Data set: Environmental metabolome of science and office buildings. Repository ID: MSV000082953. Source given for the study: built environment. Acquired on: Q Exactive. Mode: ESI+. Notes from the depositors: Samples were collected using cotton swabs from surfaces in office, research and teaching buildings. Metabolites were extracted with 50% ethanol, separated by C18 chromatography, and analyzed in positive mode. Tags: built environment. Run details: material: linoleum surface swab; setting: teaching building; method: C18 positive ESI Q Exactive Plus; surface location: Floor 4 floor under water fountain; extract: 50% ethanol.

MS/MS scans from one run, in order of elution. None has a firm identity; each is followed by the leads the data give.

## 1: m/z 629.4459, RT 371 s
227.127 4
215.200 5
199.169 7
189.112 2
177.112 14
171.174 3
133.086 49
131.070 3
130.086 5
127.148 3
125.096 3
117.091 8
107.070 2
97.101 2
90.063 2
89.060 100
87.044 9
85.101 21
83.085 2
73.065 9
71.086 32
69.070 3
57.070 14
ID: [M+H]+ of C31H64O12; a weak lead is CCCCCCCCCOCCOCCOCCOCCOCCOCCOCCOCCOCCOCCOCCO or something close to it. Estimated probability 0.52.
Candidates for C31H64O12 [M+H]+, with the chance of each: CCCCCCCCCOCCOCCOCCOCCOCCOCCOCCOCCOCCOCCOCCO (0.38); something else (0.62)

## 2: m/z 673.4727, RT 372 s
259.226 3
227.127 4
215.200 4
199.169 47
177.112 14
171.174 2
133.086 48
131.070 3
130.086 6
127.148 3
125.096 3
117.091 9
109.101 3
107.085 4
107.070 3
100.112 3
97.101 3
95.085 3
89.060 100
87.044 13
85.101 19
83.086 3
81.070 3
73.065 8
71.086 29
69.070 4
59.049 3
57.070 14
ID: Ion formula probably C33H69O13+. Estimated probability 0.77.

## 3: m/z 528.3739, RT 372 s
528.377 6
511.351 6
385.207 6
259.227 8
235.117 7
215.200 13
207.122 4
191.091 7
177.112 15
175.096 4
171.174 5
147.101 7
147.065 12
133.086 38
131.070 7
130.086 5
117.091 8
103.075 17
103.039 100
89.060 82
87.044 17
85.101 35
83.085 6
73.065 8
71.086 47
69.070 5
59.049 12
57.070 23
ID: Tentatively CCCCCCCCCOCCOCCOCCOCCOCCOCCOCCOCC(=O)O (C25H50O10, [M+NH4]+). Estimated probability 0.69.
Candidates for C25H50O10 [M+NH4]+, with the chance of each: CCCCCCCCCOCCOCCOCCOCCOCCOCCOCCOCC(=O)O (0.69); something else (0.31)

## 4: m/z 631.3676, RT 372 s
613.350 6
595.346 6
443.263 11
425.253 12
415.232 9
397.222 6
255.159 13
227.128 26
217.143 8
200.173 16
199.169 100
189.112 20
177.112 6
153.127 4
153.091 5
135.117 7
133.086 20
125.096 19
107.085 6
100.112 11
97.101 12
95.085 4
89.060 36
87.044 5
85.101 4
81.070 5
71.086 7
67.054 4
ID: Ion formula probably C32H55O12+.

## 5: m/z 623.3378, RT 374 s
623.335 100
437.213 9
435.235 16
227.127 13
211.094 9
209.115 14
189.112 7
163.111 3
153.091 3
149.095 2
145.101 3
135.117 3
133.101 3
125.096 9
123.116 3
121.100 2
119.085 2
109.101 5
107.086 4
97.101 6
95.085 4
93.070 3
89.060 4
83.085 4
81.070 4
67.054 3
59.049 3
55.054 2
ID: Fragments with one fitting formula: 125.096 C8H13O+, 109.101 C8H13+, 107.086 C8H11+, 97.101 C7H13+, 81.070 C6H9+. Ranked ion formulas (unconfirmed): C31H52NaO11+ (100% of fragment height). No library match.

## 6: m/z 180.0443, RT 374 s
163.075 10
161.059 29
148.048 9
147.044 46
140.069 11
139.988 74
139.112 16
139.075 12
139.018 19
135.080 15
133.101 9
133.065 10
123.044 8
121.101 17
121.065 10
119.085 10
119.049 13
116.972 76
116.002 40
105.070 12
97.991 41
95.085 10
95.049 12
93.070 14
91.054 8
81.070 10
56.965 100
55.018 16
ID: Fragments with one fitting formula: 105.070 C8H9+, 55.018 C3H3O+. Formula: undetermined. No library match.

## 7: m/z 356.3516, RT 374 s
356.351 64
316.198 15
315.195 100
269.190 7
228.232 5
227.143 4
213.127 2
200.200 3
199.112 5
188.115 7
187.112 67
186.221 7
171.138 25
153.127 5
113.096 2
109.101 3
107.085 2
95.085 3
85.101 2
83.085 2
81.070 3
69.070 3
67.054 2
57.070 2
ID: Ion formula probably C22H46NO2+. This scan alone may not settle the call.

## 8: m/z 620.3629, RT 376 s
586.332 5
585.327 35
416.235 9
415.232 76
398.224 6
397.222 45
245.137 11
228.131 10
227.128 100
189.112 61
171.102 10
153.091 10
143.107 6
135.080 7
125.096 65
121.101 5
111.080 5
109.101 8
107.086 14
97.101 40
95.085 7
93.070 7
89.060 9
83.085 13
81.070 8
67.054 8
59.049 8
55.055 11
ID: Precursor loses H2O + NH3 to 585.327. Ion formula probably C30H54NO12+.

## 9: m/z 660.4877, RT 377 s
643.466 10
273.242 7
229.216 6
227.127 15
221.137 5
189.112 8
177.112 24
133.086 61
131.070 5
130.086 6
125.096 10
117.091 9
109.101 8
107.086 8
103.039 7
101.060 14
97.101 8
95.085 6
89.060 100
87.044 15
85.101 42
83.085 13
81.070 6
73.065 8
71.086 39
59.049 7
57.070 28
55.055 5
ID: [M+NH4]+ of C32H66O12; a weak lead is CCCCCCCCCCOCCOCCOCCOCCOCCOCCOCCOCCOCCOCCOCCO or something close to it. Class: Organooxygen compounds. Estimated probability 0.57.
Candidates for C32H66O12 [M+NH4]+, with the chance of each: CCCCCCCCCCOCCOCCOCCOCCOCCOCCOCCOCCOCCOCCOCCO (0.57); something else (0.43)

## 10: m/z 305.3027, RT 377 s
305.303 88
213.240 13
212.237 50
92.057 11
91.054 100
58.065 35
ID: [M]+ of C21H38N: Benzododecinium, CCCCCCCCCCCC[N+](C)(C)Cc1ccccc1, or an isomer much like it. Class: Benzene and substituted derivatives. The selected precursor is its M+1 isotope peak. Estimated probability 0.90.

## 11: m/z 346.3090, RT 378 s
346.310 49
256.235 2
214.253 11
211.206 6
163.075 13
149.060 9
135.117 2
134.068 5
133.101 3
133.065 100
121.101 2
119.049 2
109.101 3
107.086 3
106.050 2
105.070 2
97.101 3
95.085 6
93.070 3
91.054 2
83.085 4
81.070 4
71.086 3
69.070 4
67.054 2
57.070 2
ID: Ion formula probably C23H40NO+. Estimated probability 0.76.

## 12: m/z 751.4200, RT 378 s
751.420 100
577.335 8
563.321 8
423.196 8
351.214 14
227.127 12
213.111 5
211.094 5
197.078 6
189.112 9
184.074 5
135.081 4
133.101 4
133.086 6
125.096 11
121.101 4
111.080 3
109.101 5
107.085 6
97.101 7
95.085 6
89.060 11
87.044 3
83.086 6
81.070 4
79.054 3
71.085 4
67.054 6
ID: Fragments with one fitting formula: 125.096 C8H13O+, 97.101 C7H13+, 95.085 C7H11+, 89.060 C4H9O2+, 83.086 C6H11+. Often a marker: 89.060 (polyethylene glycol unit); isomers are possible. Formula: undetermined. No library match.

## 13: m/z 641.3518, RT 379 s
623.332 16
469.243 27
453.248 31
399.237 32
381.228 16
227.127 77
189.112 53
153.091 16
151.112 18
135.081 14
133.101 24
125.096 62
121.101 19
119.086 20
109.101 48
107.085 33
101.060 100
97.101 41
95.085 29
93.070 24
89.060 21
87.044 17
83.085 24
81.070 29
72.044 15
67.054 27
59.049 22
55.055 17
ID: Ion formula probably C33H53O12+. Estimated probability 0.63.

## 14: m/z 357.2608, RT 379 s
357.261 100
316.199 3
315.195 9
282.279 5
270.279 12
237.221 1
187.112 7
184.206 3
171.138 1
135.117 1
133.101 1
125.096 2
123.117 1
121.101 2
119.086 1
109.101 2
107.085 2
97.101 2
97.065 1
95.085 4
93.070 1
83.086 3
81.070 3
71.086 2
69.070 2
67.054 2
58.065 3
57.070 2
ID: Ion formula probably C18H38NaO5+. Another ion of the same compound would help confirm this.

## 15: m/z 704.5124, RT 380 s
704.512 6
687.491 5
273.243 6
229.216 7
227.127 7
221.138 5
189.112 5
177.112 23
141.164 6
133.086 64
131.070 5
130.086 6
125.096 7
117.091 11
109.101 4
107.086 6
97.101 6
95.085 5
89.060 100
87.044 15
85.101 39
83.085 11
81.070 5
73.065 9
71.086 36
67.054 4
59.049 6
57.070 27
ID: [M+NH4]+ of C34H70O13; a weak lead is CCCCCCCCCCOCCOCCOCCOCCOCCOCCOCCOCCOCCOCCOCCOCCO or something close to it. Estimated probability 0.55.
Candidates for C34H70O13 [M+NH4]+, with the chance of each: CCCCCCCCCCOCCOCCOCCOCCOCCOCCOCCOCCOCCOCCOCCOCCO (0.55); something else (0.45)

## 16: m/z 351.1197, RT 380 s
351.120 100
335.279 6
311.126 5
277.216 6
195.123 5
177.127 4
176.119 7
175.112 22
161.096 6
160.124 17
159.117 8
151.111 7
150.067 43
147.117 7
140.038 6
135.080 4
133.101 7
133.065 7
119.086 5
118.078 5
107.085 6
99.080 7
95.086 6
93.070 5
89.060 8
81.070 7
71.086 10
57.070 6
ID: Tentatively 2-(2-benzoyloxyethoxy)ethyl 4-methylbenzoate, Cc1ccc(C(=O)OCCOCCOC(=O)c2ccccc2)cc1 (C19H20O5, [M+Na]+). Another ion of the same compound would help confirm this. Estimated probability 0.56.

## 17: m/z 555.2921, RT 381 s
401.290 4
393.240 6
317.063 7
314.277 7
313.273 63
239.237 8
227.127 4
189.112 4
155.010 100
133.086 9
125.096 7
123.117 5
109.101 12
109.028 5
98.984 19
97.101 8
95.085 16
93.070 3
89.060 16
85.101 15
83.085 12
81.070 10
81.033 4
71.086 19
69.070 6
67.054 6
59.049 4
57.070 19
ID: Probably LPI 16:0, C25H49O12P, as [M+H-H2O]+. Estimated probability 0.81.

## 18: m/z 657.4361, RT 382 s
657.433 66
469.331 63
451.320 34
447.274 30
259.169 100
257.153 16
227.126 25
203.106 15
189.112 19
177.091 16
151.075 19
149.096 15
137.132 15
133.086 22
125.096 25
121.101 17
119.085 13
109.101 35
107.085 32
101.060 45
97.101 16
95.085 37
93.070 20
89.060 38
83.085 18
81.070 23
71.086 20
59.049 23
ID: Ion formula probably C39H61O8+. The call may need more than this one scan. Estimated probability 0.66.
Candidates for C39H60O8 [M+H]+, with the chance of each: CC(C)(C)c1cc(CCC(=O)OCC(CO)(CO)COC(=O)CCc2cc(C(C)(C)C)c(O)c(C(C)(C)C)c2)cc(C(C)(C)C)c1O (0.36); CC(C)(C)c1cc(CCC(=O)OCC(C)(COC(=O)CCc2cc(C(C)(C)C)c(O)c(C(C)(C)C)c2)C(O)O)cc(C(C)(C)C)c1O (0.03); something else (0.61)

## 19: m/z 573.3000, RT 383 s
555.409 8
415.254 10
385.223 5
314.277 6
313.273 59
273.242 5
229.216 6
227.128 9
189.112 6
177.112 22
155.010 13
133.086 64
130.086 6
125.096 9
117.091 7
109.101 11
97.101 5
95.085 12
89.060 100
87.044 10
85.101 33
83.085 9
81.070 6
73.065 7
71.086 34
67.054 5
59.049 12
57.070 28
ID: Fragments with one fitting formula: 133.086 C6H13O3+, 89.060 C4H9O2+, 85.101 C6H13+, 71.086 C5H11+, 57.070 C4H9+. Often a marker: 133.086 (polyethylene glycol unit), 89.060 (polyethylene glycol unit); isomers are possible. Formula: undetermined. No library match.
